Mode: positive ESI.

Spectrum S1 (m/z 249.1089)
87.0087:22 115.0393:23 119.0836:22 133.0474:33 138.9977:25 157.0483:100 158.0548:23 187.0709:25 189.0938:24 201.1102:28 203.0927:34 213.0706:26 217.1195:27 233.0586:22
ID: Small ions: 115.0393 C5H7O3+, 87.0087 C3H3O3+. Formula: undetermined. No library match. Eluted at 2.8 min.

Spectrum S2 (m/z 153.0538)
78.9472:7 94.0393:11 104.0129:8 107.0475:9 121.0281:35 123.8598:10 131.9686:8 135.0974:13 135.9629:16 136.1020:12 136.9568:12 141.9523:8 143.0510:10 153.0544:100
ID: Neutral losses: CH4O to 121.0281, CH2O2 to 107.0475. Tentative composition C8H9O3+. Eluted at 3.1 min.

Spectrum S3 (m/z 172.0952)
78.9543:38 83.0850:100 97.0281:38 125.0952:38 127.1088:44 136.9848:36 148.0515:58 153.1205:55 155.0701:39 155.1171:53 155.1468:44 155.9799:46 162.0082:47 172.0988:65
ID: Small ions: 83.0850 C6H11+. Formula: undetermined. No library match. Eluted at 3.6 min.

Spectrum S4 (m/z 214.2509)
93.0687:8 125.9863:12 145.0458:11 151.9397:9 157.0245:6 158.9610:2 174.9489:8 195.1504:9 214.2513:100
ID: Tentative composition C14H32N+. This scan alone may not settle the call. Eluted at 5.0 min.

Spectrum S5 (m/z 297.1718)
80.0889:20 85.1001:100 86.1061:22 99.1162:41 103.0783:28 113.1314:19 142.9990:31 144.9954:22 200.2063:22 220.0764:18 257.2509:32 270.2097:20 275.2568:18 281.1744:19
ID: Small ions: 113.1314 C8H17+, 99.1162 C7H15+, 85.1001 C6H13+. Formula: undetermined. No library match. Eluted at 5.6 min.

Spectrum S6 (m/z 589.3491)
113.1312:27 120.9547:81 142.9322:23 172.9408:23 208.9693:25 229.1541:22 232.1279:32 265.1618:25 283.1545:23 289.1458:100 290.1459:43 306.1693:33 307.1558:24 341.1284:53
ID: Small ions: 113.1312 C8H17+. Formula: undetermined. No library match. Eluted at 5.6 min.

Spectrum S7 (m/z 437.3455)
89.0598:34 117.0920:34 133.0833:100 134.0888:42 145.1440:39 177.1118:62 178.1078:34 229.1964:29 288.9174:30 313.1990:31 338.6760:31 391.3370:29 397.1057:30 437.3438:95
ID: Neutral losses: CH2O2 to 391.3370. Small ions: 145.1440 C6H17N4+, 117.0920 C6H13O2+, 89.0598 C4H9O2+. Commonly read as 89.0598 (polyethylene glycol unit), though other structures fit. Formula: undetermined. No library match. Eluted at 6.2 min.

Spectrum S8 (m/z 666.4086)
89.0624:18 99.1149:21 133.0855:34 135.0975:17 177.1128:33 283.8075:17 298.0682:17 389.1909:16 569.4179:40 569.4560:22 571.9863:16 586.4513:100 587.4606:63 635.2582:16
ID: Neutral losses: SO3 to 586.4513. Formula: undetermined. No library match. Eluted at 6.3 min.

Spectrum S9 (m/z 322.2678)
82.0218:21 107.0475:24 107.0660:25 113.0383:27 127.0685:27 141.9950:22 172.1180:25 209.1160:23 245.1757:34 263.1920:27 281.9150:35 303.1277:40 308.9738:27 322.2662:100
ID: Neutral losses: C3H9N to 263.1920. Small ions: 113.0383 C9H5+. Formula: undetermined. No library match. Eluted at 7.0 min.

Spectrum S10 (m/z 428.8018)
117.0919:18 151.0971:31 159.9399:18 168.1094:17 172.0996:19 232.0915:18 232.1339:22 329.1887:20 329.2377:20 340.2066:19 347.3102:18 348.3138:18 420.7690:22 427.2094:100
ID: Small ions: 117.0919 C6H13O2+. Formula: undetermined. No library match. Eluted at 7.1 min.

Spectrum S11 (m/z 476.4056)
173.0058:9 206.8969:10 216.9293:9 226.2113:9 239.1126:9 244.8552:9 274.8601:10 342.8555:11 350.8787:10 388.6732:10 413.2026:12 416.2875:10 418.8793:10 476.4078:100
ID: Tentative composition C28H55NNaO3+. This ion alone may not settle the call. Eluted at 9.5 min.

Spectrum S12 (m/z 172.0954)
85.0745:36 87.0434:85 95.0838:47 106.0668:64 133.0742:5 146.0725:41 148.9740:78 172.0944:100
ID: Small ions: 87.0434 C4H7O2+. Formula: undetermined. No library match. Eluted at 9.8 min.

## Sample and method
Species: Homo sapiens
Instrument: maXis
Time: week 0
Material: skin swab, Face
Clinical group: healthy
Method: C18 positive ESI, maXis Q-TOF
Treatment: personal products before study
Study: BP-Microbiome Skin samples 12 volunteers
